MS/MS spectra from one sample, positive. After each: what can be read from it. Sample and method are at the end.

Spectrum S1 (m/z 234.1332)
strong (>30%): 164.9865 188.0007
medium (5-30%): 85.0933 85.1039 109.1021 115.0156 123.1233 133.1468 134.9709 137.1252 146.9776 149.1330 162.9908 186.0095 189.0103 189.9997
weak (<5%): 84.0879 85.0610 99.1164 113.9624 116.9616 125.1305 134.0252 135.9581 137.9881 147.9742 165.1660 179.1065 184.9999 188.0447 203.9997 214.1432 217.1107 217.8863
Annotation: Low-mass fragments fit 149.1330 C11H17+, 109.1021 C8H13+. Formula: undetermined. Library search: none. It comes off at 562 s.

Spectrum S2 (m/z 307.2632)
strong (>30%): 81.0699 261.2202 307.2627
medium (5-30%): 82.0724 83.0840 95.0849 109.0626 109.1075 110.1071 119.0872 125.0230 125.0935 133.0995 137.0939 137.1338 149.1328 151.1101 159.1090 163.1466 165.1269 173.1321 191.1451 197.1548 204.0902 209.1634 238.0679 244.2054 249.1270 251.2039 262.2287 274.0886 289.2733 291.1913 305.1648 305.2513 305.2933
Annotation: Losses from the precursor: C2H6O to 261.2202. The ion is C20H35O2+. It comes off at 562 s.

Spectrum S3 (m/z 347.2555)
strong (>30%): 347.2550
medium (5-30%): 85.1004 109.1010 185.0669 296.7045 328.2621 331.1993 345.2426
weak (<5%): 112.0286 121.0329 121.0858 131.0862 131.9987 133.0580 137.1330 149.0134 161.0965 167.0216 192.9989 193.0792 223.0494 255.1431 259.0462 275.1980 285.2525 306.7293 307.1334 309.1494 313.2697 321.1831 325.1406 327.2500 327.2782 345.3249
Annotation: Losses from the precursor: HF to 327.2500, H2S to 313.2697. Low-mass fragments fit 137.1330 C10H17+, 131.0862 C10H11+, 121.0858 C5H13O3+, 109.1010 C8H13+, 85.1004 C6H13+. Formula: undetermined. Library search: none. It comes off at 562 s.

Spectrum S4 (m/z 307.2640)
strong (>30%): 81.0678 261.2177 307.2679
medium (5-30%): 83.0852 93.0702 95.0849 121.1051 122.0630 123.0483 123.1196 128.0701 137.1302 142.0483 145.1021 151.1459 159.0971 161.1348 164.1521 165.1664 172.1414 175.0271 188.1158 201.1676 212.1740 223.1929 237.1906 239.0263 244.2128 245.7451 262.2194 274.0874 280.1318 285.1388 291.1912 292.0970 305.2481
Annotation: Low-mass fragments fit 95.0849 C7H11+, 93.0702 C7H9+, 83.0852 C6H11+. Formula: undetermined. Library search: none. It comes off at 563 s.

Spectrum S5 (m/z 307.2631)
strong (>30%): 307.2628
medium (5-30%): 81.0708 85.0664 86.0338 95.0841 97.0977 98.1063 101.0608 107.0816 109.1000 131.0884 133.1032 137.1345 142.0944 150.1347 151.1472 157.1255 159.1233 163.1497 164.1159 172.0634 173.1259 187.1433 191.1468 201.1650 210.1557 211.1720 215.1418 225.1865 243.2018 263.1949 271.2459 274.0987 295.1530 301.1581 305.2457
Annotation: Fragments: 225.1865 C14H25O2+, 151.1472 C11H19+, 81.0708 C6H9+. The ion is C20H35O2+. Much of the strong signal is not assigned to this ion. It comes off at 564 s.

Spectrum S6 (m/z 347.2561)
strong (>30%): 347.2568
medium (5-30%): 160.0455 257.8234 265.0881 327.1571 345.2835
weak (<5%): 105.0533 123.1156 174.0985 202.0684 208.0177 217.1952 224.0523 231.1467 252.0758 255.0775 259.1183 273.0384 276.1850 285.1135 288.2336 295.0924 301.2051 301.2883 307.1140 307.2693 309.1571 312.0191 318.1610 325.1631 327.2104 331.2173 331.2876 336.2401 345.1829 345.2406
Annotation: Tentative composition C22H35O3+. A better scan would help confirm this. It comes off at 564 s.

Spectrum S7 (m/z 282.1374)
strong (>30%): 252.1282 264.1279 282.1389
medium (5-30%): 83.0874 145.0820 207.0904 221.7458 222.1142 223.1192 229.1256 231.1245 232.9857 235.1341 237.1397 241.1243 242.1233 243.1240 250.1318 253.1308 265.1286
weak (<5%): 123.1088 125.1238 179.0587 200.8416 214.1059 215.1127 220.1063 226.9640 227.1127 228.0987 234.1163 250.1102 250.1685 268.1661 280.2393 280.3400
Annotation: Losses from the precursor: H2O to 264.1279, CH2O to 252.1282. Tentative formulas, best first: C11H24NO5S+ (score 0.09, explains 32%). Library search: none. It comes off at 565 s.

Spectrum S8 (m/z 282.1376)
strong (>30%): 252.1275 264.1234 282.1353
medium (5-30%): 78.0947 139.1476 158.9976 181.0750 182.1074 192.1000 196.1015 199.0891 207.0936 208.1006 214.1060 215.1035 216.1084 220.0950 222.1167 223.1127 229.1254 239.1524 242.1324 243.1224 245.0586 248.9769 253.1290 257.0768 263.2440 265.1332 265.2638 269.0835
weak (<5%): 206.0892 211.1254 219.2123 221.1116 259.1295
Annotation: Losses from the precursor: CH2O to 252.1275, C2H4O2 to 222.1167. Low-mass fragments fit 139.1476 C10H19+. Formula: undetermined. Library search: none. It comes off at 566 s.

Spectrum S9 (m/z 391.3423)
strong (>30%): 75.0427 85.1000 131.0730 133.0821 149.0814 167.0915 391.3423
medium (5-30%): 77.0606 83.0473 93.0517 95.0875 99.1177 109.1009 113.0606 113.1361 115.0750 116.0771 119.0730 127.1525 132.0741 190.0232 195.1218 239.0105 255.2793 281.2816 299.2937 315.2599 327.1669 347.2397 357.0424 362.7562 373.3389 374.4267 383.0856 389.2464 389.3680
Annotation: Tentative composition C22H47O5+. A better scan would help confirm this. It comes off at 568 s.

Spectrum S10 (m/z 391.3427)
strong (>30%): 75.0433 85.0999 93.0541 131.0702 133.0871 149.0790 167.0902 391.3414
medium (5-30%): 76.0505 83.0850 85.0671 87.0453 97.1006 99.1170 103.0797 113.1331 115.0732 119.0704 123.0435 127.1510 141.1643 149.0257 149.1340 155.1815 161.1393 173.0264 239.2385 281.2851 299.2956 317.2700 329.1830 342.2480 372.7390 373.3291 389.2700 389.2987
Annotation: Tentative composition C22H47O5+. A better scan would help confirm this. (p = 0.73). It comes off at 569 s.
Chance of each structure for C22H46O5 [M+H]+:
0.15 CC(C)CCCC(C)CCCC(C)CCCOCC(O)COCC(O)CO
0.13 3-(3-hexadecoxy-2-hydroxypropoxy)propane-1,2-diol, CCCCCCCCCCCCCCCCOCC(O)COCC(O)CO
0.72 other

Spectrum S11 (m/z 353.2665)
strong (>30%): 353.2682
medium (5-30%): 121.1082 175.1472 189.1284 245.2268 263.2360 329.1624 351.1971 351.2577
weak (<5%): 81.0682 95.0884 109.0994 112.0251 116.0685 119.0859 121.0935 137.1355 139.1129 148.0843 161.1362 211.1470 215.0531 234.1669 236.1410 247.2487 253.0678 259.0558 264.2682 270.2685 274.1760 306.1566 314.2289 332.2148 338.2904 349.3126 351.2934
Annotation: Tentative composition C21H37O4+. A better scan would help confirm this. It comes off at 569 s.

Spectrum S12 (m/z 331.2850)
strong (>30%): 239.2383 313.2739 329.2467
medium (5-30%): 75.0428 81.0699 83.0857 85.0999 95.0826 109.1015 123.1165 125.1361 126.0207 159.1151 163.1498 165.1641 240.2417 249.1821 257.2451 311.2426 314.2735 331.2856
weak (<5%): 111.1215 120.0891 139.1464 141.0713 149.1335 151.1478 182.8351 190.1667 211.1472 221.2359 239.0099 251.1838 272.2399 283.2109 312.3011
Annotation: Losses from the precursor: H2O to 313.2739. The ion is C19H39O4+. A better scan would help confirm this. (p = 0.93). It comes off at 570 s.

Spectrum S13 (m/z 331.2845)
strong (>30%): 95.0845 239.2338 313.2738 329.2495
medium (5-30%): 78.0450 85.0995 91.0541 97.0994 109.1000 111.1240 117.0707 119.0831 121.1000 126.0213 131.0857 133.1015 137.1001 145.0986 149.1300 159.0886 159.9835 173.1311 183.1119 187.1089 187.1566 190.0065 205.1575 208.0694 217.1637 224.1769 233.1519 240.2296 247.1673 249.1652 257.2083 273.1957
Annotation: Losses from the precursor: H2O to 313.2738. Tentatively the lipid MG 16:0 (C19H38O4, [M+H]+). Much of the strong signal is not assigned to this ion. It comes off at 572 s.

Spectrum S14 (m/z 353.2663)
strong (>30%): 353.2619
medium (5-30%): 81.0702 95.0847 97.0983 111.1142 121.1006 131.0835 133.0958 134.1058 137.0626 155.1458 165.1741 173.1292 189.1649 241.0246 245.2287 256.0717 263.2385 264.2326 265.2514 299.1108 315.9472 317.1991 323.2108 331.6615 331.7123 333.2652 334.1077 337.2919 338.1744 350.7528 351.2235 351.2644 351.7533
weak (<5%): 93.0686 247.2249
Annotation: Low-mass fragments fit 121.1006 C9H13+, 81.0702 C6H9+. Formula: undetermined. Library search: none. It comes off at 572 s.

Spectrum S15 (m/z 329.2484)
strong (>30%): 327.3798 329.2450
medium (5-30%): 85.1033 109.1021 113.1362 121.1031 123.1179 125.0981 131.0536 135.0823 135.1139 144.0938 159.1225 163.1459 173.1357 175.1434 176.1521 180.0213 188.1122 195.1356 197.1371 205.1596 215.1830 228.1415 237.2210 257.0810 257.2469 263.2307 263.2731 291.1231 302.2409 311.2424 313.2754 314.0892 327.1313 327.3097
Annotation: Low-mass fragments fit 123.1179 C9H15+, 109.1021 C8H13+. Formula: undetermined. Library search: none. It comes off at 573 s.

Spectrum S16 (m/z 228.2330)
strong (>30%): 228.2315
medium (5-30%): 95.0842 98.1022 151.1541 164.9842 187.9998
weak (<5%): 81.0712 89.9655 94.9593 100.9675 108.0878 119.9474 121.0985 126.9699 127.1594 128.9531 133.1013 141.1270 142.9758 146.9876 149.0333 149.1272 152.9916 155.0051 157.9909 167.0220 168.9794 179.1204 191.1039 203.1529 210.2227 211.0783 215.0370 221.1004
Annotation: Losses from the precursor: H2O to 210.2227. Tentative composition C14H30NO+. A better scan would help confirm this. It comes off at 574 s.

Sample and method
Organism or sample type: Mus musculus
Instrument: maXis
Preparation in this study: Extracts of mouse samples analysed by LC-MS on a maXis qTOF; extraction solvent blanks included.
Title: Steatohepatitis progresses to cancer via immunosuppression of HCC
Keywords: HCC, NAFLD, NASH
